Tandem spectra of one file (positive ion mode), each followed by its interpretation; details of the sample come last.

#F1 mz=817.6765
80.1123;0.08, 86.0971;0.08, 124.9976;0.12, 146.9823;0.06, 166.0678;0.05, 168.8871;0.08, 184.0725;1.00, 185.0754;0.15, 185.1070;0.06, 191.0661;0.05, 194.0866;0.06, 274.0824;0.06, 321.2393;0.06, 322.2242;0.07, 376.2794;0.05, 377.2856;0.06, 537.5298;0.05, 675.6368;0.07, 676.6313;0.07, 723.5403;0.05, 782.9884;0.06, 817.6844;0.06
Best ion formula, uncertain: C46H94N2O7P+. Retention time: 495 s.
Peak formulas, by exact mass: 86.0971 = C5H12N+ | 124.9976 = C4HN2O3+ | 185.1070 = C12H13N2+ | 274.0824 = C11H17NO5P+ | 377.2856 = C27H37O+ | 676.6313 = C40H87NO4P+ | 817.6844 = precursor

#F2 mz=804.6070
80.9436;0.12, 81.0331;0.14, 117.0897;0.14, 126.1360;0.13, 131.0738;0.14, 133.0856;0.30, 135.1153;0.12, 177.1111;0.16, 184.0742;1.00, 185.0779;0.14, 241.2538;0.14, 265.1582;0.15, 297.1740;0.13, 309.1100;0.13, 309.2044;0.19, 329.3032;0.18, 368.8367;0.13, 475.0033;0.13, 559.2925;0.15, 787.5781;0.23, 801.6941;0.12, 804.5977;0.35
A weak lead: PC 36:1;O, C44H86NO9P, [M+H]+. A better scan would help confirm this. Retention time: 500 s.
Peak formulas, by exact mass: 81.0331 = C5H5O+ | 117.0897 = C6H13O2+ | 131.0738 = C9H9N+• | 241.2538 = C16H33O+ | 265.1582 = C19H21O+ | 309.2044 = C18H29O4+ | 329.3032 = C20H41O3+ | 787.5781 = C44H84O9P+ (NH3 lost)

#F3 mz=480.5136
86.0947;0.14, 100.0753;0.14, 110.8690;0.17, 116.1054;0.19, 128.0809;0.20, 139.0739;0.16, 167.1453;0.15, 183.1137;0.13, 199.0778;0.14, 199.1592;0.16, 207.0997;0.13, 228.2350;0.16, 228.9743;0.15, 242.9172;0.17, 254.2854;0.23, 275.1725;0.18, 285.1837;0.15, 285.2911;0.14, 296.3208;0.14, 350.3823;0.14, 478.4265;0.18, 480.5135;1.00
Best ion formula, uncertain: C32H66NO+. Some main peaks are unassigned, so the spectrum may be mixed. Retention time: 506 s.

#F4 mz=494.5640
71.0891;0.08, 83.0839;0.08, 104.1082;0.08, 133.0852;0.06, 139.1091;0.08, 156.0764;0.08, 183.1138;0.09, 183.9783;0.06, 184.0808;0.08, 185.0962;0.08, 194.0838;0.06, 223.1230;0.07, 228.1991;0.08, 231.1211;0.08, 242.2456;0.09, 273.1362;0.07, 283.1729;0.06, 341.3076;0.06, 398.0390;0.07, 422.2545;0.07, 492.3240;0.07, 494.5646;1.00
Best ion formula, uncertain: C34H72N+. A better scan would help confirm this. Retention time: 509 s.

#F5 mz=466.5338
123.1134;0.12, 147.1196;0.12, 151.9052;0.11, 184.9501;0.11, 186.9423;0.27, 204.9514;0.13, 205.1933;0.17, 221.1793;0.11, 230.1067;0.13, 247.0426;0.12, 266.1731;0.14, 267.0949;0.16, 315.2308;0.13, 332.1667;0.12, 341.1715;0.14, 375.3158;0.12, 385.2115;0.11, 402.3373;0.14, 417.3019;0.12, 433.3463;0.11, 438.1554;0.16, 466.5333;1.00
Best ion formula, uncertain: C32H68N+. Some main peaks are unassigned, so the spectrum may be mixed. Retention time: 512 s.

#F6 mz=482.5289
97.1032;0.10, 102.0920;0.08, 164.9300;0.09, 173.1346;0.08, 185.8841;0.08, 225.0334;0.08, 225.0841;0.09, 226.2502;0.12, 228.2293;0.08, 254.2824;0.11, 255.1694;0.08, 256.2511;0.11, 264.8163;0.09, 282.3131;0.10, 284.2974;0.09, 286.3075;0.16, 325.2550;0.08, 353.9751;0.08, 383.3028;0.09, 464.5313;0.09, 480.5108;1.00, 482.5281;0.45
Small ions: 102.0920 C5H12NO+. Ranked ion formulas (unconfirmed): C32H68NO+ (28% of fragment height). Retention time: 521 s.

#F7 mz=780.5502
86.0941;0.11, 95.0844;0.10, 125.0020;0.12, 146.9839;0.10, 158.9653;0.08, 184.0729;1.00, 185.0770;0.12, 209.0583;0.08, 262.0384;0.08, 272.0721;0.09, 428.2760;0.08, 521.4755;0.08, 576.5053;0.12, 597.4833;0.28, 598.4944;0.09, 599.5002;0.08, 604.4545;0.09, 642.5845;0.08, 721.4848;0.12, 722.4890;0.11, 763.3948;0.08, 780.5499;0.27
Likely the lipid PC 36:5 (C44H78NO8P, [M+H]+). Retention time: 532 s.
Peak formulas, by exact mass: 95.0844 = C7H11+ | 146.9839 = C4H4O4P+ | 272.0721 = C18H10NO2+ | 599.5002 = C39H67O4+ | 721.4848 = C41H70O8P+ (C3H9N lost) | 722.4890 = C41H71O8P+• | 780.5499 = precursor

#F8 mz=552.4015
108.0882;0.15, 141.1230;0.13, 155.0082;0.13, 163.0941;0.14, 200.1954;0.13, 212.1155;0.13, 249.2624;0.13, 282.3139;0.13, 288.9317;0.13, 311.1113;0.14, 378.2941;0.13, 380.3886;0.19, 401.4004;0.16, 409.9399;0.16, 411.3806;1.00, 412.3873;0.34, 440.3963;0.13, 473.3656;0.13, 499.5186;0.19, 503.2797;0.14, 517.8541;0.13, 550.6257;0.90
Best ion formula, uncertain: C28H59NO7P+. Some main peaks are unassigned, so the spectrum may be mixed. Retention time: 563 s.

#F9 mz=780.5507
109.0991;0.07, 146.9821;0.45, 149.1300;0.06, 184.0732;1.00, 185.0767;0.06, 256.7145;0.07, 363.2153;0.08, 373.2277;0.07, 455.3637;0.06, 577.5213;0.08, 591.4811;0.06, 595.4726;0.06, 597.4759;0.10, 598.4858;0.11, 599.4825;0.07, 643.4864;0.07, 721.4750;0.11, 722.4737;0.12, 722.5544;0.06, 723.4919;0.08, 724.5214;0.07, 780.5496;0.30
Likely formula C44H78NO8P ([M+H]+, ion C44H79NO8P+). Likely class: Glycerophospholipids. Retention time: 565 s.
Peak formulas, by exact mass: 363.2153 = C21H31O5+ | 455.3637 = C27H52O3P+ | 643.4864 = C40H68O4P+ | 721.4750 = C41H70O8P+ (C3H9N lost) | 722.4737 = C40H69NO8P+ (C4H10 lost) | 723.4919 = C41H72O8P+ (C3H7N lost) | 724.5214 = C41H75NO7P+ (C3H4O lost) | 780.5496 = precursor

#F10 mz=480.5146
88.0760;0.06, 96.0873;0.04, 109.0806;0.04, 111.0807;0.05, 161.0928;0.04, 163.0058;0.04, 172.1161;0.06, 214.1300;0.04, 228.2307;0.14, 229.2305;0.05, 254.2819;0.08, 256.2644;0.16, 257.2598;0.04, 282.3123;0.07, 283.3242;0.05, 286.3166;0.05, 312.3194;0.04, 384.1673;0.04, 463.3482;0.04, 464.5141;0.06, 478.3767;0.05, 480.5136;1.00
Best ion formula, uncertain: C32H66NO+. Retention time: 566 s.

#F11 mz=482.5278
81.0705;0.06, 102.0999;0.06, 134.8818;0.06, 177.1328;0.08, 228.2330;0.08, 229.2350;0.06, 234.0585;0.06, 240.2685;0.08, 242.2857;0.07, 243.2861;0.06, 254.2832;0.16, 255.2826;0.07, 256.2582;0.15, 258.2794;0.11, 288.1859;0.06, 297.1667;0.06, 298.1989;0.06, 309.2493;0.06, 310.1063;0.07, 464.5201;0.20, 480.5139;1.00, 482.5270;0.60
The ion is C32H68NO+. A better scan would help confirm this. Retention time: 567 s.

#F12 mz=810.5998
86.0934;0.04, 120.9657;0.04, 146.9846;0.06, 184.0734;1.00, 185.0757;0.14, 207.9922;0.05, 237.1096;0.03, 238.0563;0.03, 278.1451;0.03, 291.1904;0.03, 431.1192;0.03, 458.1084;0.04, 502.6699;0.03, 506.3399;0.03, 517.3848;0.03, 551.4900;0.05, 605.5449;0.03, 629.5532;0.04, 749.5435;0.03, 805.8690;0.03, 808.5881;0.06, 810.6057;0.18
Likely the lipid PC 38:4 (C46H84NO8P, [M+H]+). Retention time: 571 s.
Peak formulas, by exact mass: 146.9846 = C4H4O4P+ | 810.6057 = precursor

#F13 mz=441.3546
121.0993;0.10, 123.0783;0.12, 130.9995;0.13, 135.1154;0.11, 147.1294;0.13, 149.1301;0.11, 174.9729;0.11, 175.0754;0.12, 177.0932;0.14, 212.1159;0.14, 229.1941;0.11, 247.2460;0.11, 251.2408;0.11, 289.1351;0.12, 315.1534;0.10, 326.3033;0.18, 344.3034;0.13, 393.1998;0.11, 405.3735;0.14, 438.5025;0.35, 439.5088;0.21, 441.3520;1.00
No confident match or formula. Retention time: 572 s.

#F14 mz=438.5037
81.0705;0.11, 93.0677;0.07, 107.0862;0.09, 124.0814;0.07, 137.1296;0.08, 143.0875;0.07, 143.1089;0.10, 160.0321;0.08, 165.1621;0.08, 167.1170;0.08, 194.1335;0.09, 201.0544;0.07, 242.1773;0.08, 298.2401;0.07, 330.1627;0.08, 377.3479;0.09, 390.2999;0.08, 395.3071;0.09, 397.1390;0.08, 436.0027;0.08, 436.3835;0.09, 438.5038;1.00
Best ion formula, uncertain: C30H64N+. Retention time: 594 s.

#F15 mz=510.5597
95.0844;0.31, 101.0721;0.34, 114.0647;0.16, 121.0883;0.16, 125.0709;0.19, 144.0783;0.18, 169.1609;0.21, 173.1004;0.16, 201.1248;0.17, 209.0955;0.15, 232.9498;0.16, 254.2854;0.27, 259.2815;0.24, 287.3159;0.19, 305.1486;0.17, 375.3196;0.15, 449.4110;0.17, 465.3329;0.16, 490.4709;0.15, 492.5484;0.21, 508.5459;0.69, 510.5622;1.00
Best ion formula, uncertain: C34H72NO+. A better scan would help confirm this. Some main peaks are unassigned, so the spectrum may be mixed. Retention time: 594 s.

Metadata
Instrument: maXis
Run type: medium control
Project: Bicarbonate and Pseudomonas 3D
